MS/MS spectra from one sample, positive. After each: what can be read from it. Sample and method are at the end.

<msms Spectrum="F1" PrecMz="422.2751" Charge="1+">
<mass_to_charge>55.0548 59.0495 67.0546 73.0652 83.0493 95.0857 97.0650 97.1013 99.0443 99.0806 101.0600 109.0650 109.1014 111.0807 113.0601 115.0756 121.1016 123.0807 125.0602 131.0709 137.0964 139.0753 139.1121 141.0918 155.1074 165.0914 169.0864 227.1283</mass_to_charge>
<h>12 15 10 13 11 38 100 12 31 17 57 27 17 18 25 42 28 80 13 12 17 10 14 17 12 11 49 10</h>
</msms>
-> Ion C20H40NO8+, likely [M+NH4]+ of C20H36O8; structure open. Retention time: 3.2 min.

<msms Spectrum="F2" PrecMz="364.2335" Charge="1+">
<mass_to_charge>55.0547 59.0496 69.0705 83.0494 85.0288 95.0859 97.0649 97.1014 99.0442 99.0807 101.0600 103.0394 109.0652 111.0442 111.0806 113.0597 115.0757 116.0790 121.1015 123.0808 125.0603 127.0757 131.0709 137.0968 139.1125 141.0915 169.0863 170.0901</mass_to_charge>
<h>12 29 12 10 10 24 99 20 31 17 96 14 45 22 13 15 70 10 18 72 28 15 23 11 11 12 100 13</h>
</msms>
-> Fragment formulas: 169.0863 C9H13O3+, 97.0649 C6H9O+. Ion C17H34NO7+, likely [M+NH4]+ of C17H30O7; structure open. Retention time: 3.0 min.

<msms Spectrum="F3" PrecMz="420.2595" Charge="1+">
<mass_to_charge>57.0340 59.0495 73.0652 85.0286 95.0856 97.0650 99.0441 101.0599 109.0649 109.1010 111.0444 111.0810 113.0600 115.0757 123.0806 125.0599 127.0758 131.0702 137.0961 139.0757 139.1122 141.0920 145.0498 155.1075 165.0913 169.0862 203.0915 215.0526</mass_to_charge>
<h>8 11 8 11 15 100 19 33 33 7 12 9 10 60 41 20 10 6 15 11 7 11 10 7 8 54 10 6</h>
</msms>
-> Assigned ions: 115.0757 C6H11O2+, 97.0650 C6H9O+. Ion C20H38NO8+, likely [M+NH4]+ of C20H34O8; structure open. Retention time: 2.9 min.

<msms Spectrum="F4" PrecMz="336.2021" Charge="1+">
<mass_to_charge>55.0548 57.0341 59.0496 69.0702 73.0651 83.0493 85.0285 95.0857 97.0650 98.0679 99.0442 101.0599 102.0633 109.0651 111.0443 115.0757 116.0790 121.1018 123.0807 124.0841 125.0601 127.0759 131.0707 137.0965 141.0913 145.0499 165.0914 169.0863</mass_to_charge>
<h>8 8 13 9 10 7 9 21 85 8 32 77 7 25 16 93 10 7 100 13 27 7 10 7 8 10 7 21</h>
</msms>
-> Ion C15H30NO7+, likely [M+NH4]+ of C15H26O7; structure open. Retention time: 2.9 min.

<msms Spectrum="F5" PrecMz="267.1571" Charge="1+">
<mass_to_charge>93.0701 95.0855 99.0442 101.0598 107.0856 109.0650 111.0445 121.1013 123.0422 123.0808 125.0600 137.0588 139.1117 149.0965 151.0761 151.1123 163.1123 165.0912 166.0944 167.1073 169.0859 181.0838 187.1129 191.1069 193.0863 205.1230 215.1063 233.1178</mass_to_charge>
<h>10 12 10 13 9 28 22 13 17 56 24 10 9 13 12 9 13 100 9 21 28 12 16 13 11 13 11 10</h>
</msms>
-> Assigned ions: 165.0912 C10H13O2+, 109.0650 C7H9O+. Ion formula probably C13H24NaO4+. Retention time: 2.9 min.

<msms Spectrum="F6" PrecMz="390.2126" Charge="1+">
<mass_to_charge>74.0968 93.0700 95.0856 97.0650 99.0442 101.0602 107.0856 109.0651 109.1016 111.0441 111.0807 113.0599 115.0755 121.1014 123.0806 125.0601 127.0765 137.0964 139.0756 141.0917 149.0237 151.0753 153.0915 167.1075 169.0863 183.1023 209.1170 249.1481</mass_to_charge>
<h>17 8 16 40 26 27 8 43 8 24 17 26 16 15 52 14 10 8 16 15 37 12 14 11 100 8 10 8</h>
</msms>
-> Assigned ions: 169.0863 C9H13O3+, 109.0651 C7H9O+. Ion C18H32NO8+, likely [M+NH4]+ of C18H28O8; structure open. Retention time: 3.2 min.

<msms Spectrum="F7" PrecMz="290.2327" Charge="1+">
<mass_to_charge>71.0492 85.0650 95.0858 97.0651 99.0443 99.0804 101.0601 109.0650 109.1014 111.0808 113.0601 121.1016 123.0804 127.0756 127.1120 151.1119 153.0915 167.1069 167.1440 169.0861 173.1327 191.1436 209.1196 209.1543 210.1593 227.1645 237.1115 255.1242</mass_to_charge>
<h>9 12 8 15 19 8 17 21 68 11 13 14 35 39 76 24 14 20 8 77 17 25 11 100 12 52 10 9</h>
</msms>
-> Main product ions: 227.1645 C13H23O3+, 209.1543 C13H21O2+, 127.1120 C8H15O+, 109.1014 C8H13+. Ion formula probably C15H32NO4+. Retention time: 2.9 min.

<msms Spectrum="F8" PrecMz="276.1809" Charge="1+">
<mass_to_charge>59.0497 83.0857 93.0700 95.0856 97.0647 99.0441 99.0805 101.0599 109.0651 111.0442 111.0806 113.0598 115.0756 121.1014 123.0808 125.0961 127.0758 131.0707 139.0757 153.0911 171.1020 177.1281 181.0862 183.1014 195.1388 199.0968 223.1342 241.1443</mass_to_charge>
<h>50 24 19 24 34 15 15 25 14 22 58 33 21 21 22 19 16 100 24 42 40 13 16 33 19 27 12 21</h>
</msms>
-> Mass differences fit H2O + NH3 to 241.1443. Ion C13H26NO5+, likely [M+NH4]+ of C13H22O5; structure open. Retention time: 3.1 min.

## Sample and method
Sample origin: Homo sapiens
Acquired on: Q Exactive
Run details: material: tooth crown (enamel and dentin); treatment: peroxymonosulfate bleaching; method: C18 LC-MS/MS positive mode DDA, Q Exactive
Project: phase 3 300 human teeth samples
Keywords: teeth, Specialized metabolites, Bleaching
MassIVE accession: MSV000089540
